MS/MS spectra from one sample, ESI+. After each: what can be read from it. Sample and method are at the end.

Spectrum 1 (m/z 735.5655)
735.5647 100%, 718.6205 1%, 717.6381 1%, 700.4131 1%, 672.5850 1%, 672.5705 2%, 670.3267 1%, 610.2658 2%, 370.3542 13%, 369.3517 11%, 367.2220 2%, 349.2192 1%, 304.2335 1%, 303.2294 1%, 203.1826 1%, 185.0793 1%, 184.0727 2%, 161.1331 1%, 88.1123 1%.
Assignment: Tentative composition C49H76NaO3+. Another ion of the same compound would help confirm this. RT 9.2 min.

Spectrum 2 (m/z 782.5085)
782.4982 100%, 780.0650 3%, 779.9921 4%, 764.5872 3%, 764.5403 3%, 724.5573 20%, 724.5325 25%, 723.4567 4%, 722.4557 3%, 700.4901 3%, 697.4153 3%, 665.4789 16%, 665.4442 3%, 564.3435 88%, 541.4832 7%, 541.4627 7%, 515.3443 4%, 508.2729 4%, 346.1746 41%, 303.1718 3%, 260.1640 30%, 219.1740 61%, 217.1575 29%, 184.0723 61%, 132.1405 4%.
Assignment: Tentative composition C44H74NNaO7P+. Another ion of the same compound would help confirm this. (p = 0.56). RT 5.3 min.
Assigned peaks: 184.0723 C9H12O4+•; 217.1575 C13H22NaO+; 219.1740 C15H23O+; 260.1640 C16H22NO2+; 346.1746 C14H30NNaO5P+; 541.4627 C36H61O3+

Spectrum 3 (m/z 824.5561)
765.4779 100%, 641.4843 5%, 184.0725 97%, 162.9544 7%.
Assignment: Tentative composition C44H84KNO8P+. Another ion of the same compound would help confirm this. RT 7.0 min.

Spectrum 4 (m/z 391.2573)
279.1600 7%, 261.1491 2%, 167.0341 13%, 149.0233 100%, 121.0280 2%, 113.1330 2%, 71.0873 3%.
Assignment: Candidate ion formulas, none certain: C22H35N2O4+ (87% of fragment height). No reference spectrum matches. RT 8.9 min.

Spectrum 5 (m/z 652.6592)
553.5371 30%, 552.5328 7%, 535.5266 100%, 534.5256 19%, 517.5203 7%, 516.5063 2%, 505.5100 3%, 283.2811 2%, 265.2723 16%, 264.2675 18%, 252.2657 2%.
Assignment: Reads as inorganic or metal-containing ion. (p = 0.80). RT 7.2 min.

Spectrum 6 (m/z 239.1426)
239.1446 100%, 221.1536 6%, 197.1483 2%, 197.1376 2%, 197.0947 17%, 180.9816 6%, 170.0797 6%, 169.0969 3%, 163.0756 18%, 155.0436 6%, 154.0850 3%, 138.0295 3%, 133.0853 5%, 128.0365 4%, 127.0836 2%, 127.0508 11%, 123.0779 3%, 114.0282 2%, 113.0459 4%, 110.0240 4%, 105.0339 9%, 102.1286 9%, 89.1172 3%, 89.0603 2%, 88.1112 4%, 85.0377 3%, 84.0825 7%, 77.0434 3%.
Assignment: Low-mass fragments fit 102.1286 C6H16N+, 89.0603 C4H9O2+. Formula: undetermined. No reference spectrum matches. RT 9.6 min.

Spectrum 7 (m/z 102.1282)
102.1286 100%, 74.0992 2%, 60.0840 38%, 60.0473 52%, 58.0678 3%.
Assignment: Tentative composition C6H16N+. RT 7.5 min.

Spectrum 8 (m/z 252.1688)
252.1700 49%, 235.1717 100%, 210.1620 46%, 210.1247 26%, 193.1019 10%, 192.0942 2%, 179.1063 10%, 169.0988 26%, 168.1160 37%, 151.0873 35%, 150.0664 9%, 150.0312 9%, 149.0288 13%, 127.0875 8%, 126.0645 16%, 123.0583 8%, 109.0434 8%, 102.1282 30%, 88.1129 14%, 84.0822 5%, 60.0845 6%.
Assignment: Low-mass fragments fit 102.1282 C6H16N+, 88.1129 C5H14N+. Formula: undetermined. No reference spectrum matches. RT 8.4 min.

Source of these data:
Organism: Rattus norvegicus
Run details: sex: Male; method: RP LC-QTOF; time: 14 week of age; treatment: untrained control; material: plasma; strain: high capacity runner (HCR)
Project: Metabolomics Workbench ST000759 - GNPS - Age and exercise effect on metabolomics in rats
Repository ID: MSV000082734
